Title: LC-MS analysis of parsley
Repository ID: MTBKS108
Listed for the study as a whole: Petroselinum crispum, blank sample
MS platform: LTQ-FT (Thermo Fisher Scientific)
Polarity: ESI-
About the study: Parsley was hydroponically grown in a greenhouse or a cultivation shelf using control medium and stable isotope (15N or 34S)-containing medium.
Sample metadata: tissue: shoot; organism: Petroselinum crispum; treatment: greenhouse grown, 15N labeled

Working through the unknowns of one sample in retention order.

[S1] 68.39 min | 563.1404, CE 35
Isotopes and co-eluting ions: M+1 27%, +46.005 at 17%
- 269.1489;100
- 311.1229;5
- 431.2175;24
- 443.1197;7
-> The ion is C26H27O14-. A better scan would help confirm this. Some main peaks are unassigned, so the spectrum may be mixed.

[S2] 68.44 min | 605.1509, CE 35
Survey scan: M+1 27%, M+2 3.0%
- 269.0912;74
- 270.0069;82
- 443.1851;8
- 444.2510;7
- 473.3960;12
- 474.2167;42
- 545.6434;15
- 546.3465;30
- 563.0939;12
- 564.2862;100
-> The ion is C28H29O15-. A better scan would help confirm this. Some main peaks are unassigned, so the spectrum may be mixed.

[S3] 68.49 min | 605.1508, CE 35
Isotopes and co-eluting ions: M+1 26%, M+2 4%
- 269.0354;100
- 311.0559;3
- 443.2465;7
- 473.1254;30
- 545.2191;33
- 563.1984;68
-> Best ion formula, uncertain: C28H29O15-. A better scan would help confirm this. Some main peaks are unassigned, so the spectrum may be mixed.

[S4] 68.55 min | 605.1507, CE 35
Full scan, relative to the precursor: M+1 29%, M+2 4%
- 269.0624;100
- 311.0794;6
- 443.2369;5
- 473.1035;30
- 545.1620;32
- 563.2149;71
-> Best ion formula, uncertain: C28H29O15-. A better scan would help confirm this.

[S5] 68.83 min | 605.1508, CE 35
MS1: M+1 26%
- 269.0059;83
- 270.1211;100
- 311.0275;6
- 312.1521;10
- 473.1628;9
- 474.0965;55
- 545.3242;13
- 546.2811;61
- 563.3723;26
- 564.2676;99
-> Best ion formula, uncertain: C28H29O15-. A better scan would help confirm this. Some main peaks are unassigned, so the spectrum may be mixed.

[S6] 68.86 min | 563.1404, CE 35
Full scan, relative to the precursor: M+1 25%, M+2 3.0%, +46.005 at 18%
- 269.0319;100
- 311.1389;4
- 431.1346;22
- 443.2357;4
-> The ion is C26H27O14-. A better scan would help confirm this.

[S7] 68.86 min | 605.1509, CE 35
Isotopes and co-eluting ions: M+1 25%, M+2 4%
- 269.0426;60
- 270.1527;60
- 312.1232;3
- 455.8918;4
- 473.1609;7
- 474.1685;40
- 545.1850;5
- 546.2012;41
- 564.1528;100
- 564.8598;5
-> Best ion formula, uncertain: C28H29O15-. A better scan would help confirm this. Some main peaks are unassigned, so the spectrum may be mixed.

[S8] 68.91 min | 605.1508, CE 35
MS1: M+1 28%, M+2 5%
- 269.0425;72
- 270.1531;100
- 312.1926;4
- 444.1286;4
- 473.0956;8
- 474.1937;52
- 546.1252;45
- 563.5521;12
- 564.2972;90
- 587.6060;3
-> Best ion formula, uncertain: C28H29O15-. A better scan would help confirm this. Some main peaks are unassigned, so the spectrum may be mixed.

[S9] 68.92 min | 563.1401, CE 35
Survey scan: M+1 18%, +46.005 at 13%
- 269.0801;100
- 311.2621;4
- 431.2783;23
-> The ion is C26H27O14-. A better scan would help confirm this.

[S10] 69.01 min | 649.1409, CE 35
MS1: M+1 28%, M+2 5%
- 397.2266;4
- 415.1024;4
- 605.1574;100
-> Candidate ion formulas, none certain: C21H35N2O17P2- (79% of fragment height). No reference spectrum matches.

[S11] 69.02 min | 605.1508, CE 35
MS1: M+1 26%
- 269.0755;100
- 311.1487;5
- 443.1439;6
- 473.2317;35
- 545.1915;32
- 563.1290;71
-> Best ion formula, uncertain: C28H29O15-. A better scan would help confirm this. Some main peaks are unassigned, so the spectrum may be mixed.

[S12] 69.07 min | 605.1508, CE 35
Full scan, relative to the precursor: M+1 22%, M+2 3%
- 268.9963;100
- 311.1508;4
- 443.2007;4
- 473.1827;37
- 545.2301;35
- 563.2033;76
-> Best ion formula, uncertain: C28H29O15-. A better scan would help confirm this.

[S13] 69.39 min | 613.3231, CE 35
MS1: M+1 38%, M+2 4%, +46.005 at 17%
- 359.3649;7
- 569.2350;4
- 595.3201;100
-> Best ion formula, uncertain: C31H49O12-. A better scan would help confirm this.

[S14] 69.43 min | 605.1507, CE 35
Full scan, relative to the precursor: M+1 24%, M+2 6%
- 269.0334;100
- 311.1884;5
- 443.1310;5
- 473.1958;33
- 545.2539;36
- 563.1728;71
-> Best ion formula, uncertain: C28H29O15-. A better scan would help confirm this. Some main peaks are unassigned, so the spectrum may be mixed.

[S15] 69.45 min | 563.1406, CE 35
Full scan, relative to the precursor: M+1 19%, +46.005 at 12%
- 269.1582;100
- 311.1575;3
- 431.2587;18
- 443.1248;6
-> The ion is C26H27O14-. A better scan would help confirm this.
